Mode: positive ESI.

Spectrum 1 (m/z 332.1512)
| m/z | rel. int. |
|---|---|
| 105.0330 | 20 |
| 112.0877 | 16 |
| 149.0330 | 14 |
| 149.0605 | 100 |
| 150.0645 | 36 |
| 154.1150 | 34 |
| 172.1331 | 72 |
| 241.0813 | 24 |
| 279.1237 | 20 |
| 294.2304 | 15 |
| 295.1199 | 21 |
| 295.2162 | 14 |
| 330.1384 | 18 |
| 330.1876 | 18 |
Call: Tentative composition C18H22NO5+. This scan alone may not settle the call. Retention 178 s.

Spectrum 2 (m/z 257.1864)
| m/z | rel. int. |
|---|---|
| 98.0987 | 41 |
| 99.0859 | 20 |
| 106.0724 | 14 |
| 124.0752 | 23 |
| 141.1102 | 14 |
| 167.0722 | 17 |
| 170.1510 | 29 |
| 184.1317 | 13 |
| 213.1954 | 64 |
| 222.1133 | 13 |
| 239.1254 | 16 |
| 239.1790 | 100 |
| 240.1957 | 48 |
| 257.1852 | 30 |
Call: Losses from the precursor: CO2 to 213.1954. Retention 174 s.

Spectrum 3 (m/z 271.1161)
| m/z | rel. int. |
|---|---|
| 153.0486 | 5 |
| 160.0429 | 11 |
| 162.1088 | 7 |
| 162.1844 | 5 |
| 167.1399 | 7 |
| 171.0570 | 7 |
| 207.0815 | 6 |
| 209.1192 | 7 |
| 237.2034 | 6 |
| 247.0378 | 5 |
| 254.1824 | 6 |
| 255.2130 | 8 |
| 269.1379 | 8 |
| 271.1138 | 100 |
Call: Composition C11H20NaO6+; not identified further. This ion alone may not settle the call. Retention 158 s.

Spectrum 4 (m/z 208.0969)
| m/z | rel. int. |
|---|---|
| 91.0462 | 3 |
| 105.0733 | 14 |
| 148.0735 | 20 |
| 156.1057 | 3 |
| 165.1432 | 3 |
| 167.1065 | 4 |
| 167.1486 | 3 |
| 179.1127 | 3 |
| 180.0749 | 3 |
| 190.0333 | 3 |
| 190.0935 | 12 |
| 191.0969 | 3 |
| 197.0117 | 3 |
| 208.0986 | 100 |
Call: Composition C11H14NO3+; not identified further. This scan alone may not settle the call. Retention 173 s.

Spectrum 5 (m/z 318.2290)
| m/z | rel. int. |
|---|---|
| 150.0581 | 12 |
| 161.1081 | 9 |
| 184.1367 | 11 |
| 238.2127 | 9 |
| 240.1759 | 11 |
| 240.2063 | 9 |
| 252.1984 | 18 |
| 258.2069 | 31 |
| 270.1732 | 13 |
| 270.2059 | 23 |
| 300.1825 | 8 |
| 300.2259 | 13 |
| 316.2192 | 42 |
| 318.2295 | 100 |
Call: Tentative composition C16H32NO5+. This scan alone may not settle the call. Retention 174 s.

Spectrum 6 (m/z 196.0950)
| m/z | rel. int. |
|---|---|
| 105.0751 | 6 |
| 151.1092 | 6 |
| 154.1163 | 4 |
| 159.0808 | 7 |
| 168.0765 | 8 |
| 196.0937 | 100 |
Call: Tentative composition C8H15NNaO3+. This ion alone may not settle the call. Retention 157 s.

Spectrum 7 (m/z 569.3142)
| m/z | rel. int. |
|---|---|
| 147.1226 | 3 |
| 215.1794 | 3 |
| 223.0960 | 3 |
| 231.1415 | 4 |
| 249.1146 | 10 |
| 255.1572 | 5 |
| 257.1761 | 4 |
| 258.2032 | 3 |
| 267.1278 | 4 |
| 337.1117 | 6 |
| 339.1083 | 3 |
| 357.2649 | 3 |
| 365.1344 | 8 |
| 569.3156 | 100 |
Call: Composition C24H50NaO13+; not identified further. This ion alone may not settle the call. Retention 173 s.

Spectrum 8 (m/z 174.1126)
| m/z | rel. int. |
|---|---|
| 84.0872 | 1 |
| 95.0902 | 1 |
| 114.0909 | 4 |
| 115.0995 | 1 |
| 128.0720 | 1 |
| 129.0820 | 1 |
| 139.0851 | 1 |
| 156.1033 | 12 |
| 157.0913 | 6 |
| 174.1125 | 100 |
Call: Ion C8H16NO3+, likely [M+H]+ of C8H15NO3; structure open. Retention 160 s.
Candidates, with the chance of each: 1-methyl-4-oxocyclohexane-1-carboxylic acid, CC1(C(=O)O)CCC(=O)CC1 as [M+NH4]+ 0.13; N-(3-hydroxypropyl)-N-methyl-3-oxobutanamide, CC(=O)CC(=O)N(C)CCCO as [M+H]+ 0.05; something else 0.82
Peaks: 114.0909 C6H12NO+ loss of C2H4O2; 128.0720 C6H10NO2+ loss of C2H6O; 156.1033 C8H14NO2+ loss of H2O; 174.1125 C8H16NO3+ precursor

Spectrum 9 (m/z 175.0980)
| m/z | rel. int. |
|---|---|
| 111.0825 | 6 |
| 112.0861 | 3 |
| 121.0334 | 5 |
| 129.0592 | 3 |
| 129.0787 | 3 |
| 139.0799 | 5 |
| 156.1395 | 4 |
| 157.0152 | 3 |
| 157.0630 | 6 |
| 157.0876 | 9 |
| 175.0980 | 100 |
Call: Composition C8H15O4+; not identified further. This scan alone may not settle the call. Retention 159 s.

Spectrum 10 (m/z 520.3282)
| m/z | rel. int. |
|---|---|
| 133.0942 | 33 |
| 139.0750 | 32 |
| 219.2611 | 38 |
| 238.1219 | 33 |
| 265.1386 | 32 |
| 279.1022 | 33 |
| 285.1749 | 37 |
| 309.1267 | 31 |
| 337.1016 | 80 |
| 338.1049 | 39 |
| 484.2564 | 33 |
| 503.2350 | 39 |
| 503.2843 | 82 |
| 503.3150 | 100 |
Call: Tentative composition C22H50NO12+. This scan alone may not settle the call. Some main peaks are unassigned, so the spectrum may be mixed. Retention 168 s.

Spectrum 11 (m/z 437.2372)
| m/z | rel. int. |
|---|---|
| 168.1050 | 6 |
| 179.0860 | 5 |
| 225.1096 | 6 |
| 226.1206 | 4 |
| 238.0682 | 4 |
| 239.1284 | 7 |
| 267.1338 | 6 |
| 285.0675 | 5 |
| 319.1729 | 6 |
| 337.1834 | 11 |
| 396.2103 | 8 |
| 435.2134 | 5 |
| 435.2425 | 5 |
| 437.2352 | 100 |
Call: Tentative composition C18H38NaO10+. This ion alone may not settle the call. Retention 156 s.

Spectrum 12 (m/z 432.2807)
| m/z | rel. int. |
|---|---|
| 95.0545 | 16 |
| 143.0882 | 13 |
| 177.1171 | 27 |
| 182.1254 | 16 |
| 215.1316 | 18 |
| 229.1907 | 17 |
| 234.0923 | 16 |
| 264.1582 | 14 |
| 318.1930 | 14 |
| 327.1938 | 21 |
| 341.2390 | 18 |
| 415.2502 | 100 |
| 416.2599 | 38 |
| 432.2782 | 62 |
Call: Composition C18H42NO10+; not identified further. This scan alone may not settle the call. Retention 155 s.

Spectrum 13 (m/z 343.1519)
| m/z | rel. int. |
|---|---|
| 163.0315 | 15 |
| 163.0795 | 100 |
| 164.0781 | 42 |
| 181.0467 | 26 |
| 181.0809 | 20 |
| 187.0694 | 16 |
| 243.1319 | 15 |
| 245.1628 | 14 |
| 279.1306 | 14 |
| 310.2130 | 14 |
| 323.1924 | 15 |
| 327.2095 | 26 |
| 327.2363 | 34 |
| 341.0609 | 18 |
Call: Composition C20H23O5+; not identified further. This scan alone may not settle the call. Some main peaks are unassigned, so the spectrum may be mixed. Retention 153 s.

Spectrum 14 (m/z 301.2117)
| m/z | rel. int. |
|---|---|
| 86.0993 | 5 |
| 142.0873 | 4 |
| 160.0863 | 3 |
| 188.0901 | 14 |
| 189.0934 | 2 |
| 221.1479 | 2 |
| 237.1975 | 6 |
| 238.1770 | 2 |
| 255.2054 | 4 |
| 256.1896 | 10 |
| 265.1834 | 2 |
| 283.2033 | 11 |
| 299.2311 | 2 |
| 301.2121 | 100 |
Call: Losses from the precursor: H2O to 283.2033, CH3NO to 256.1896, CH2O2 to 255.2054, CH2O2 + H2O to 237.1975. Candidate ion formulas, none certain: C15H29N2O4+ (49% of fragment height). The first would be C15H28N2O4 as [M+H]+. Under C15H29N2O4+: peaks explained: 283.2033 C15H27N2O3+, 256.1896 C14H26NO3+, 255.2054 C14H27N2O2+, 237.1975 C14H25N2O+, 221.1479 C9H21N2O4+, 188.0901 C8H14NO4+, 142.0873 C7H12NO2+. Retention 174 s.

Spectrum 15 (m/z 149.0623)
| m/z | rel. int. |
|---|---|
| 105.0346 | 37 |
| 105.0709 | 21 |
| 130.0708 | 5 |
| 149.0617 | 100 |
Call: Tentative composition C6H13O2S+. Retention 172 s.

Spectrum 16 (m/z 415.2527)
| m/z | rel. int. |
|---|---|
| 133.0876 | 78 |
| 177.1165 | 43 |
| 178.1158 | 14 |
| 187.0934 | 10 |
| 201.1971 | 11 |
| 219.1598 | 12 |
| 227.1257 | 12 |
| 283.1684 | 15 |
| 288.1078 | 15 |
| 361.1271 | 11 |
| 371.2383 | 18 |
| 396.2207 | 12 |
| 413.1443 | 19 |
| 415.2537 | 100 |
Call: Composition C18H39O10+; not identified further. This scan alone may not settle the call. Retention 155 s.

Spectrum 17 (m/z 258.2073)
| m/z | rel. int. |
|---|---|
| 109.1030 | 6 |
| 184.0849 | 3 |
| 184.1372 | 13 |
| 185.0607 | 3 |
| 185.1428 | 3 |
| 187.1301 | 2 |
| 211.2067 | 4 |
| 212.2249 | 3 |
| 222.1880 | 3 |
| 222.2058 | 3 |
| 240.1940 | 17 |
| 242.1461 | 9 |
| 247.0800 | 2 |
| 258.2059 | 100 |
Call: Tentative composition C14H28NO3+. Retention 172 s.

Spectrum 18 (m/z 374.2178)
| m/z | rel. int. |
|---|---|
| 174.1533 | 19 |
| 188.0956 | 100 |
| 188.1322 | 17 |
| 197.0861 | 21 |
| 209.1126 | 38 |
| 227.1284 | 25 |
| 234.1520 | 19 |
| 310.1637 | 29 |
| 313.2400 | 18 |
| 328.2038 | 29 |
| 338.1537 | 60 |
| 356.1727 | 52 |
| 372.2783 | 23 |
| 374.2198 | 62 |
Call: Unknown. Retention 169 s.

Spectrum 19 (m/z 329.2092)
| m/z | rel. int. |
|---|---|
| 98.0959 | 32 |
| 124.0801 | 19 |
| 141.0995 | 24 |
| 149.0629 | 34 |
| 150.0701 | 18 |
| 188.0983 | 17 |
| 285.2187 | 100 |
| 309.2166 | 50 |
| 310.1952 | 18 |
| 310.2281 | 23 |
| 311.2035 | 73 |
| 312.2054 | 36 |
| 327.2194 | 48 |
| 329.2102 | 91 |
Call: Losses from the precursor: CO2 to 285.2187. Fragments with one fitting formula: 98.0959 C6H12N+. Retention 167 s.

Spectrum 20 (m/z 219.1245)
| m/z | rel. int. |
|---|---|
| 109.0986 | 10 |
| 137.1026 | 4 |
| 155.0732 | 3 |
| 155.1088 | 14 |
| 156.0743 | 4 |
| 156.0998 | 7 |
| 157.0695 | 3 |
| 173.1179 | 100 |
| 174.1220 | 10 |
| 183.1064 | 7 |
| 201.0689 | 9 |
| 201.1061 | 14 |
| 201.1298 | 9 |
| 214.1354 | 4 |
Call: Ion C10H19O5+, likely [M+H]+ of C10H18O5; structure open. This scan alone may not settle the call. Retention 171 s.
Peaks: 173.1179 C9H17O3+ loss of CH2O2

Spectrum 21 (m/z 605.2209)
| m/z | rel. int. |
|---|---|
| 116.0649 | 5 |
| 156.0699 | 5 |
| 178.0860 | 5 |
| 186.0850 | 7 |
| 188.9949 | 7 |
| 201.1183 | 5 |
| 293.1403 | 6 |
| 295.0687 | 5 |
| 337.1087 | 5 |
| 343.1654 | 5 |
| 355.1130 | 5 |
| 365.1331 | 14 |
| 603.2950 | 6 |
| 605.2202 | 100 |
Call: Tentatively Lyoniresinol 9'-glucoside, COc1cc(C2c3c(cc(OC)c(O)c3OC)CC(CO)C2COC2OC(CO)C(O)C(O)C2O)cc(OC)c1O or a related isomer (C28H38O13, [M+Na]+). This scan alone may not settle the call. Retention 165 s.
Candidates for C28H38O13 [M+Na]+, with the chance of each: Lyoniresinol 9'-glucoside, COc1cc(C2c3c(cc(OC)c(O)c3OC)CC(CO)C2COC2OC(CO)C(O)C(O)C2O)cc(OC)c1O 0.52; something else 0.48
Peaks: 293.1403 C16H21O5+; 295.0687 C10H15O10+; 337.1087 C11H22NaO10+; 343.1654 C22H24NaO2+; 355.1130 C18H20NaO6+; 605.2202 C28H38NaO13+ precursor

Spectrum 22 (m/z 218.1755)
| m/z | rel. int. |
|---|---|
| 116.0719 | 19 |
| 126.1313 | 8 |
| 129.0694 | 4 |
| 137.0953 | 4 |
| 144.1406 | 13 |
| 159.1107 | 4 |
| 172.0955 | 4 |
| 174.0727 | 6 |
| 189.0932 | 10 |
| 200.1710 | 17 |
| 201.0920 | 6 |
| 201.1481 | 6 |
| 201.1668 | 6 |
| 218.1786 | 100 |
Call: Losses from the precursor: NH3 to 201.1481. Fragments with one fitting formula: 116.0719 C5H10NO2+. Retention 164 s.

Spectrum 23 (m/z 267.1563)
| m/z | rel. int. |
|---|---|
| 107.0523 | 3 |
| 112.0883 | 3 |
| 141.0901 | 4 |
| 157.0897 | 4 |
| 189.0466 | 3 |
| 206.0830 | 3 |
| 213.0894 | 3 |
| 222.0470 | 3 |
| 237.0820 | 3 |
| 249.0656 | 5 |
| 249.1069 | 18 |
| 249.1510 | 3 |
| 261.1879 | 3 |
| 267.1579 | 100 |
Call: Tentative composition C15H23O4+. This scan alone may not settle the call. Retention 168 s.

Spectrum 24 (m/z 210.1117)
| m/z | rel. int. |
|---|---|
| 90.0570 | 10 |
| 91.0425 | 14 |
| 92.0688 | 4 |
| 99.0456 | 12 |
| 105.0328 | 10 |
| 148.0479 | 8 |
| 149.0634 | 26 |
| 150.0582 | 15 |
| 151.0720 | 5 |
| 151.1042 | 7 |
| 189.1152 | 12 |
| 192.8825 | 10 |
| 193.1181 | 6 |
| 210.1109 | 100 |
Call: Composition C11H16NO3+; not identified further. This scan alone may not settle the call. Retention 153 s.

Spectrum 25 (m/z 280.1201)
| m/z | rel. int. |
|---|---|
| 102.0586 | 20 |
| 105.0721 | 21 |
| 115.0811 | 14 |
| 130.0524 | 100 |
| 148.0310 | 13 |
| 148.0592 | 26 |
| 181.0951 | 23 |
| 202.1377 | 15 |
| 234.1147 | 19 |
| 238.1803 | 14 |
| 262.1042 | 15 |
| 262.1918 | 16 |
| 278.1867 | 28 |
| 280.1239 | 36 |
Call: Tentative composition C14H18NO5+. This scan alone may not settle the call. Some main peaks are unassigned, so the spectrum may be mixed. Retention 170 s.

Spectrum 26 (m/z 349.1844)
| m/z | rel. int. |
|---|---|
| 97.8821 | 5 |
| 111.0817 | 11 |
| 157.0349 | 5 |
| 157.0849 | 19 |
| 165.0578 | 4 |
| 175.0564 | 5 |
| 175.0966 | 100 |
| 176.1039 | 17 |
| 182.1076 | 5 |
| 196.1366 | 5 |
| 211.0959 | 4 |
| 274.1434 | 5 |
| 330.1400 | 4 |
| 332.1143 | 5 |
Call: [2M+H]+ of C8H14O4; best candidate, uncertain: Suberic acid, O=C(O)CCCCCCC(=O)O. This ion alone may not settle the call. Retention 159 s.
Peaks: 111.0817 C7H11O+; 157.0349 C3H9O7+ loss of C13H20O; 157.0849 C8H13O3+ loss of C8H16O5; 175.0966 C8H15O4+ loss of C8H14O4

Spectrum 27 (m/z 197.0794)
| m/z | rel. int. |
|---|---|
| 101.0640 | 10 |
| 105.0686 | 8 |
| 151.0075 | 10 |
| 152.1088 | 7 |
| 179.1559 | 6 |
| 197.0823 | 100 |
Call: Tentative composition C10H13O4+. This scan alone may not settle the call. Retention 160 s.

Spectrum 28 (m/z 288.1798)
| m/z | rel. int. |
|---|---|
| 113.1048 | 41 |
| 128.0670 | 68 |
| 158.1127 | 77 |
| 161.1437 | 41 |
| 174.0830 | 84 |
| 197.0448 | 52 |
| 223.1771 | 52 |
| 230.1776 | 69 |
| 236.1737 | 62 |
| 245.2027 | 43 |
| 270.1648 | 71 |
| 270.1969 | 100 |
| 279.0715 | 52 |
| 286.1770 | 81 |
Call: Composition C14H26NO5+; not identified further. This scan alone may not settle the call. Retention 155 s.

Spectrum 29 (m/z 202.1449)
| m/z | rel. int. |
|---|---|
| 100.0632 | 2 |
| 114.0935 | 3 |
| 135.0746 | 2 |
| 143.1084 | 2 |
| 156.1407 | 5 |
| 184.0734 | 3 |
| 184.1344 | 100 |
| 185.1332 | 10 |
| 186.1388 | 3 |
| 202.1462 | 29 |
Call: Composition C10H20NO3+; not identified further. This scan alone may not settle the call. Retention 164 s.
Peaks: 184.1344 C10H18NO2+ loss of H2O; 202.1462 C10H20NO3+ precursor

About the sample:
Species: Homo sapiens
MS platform: maXis
Study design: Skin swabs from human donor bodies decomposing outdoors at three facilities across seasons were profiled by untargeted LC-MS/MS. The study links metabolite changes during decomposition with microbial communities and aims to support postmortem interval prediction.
Sample: treatment: decomposition of donor body outdoors; material: skin swab; clinical group: deceased; method: reverse phase C18, positive ESI, maXis II; extract: 80% methanol
Project: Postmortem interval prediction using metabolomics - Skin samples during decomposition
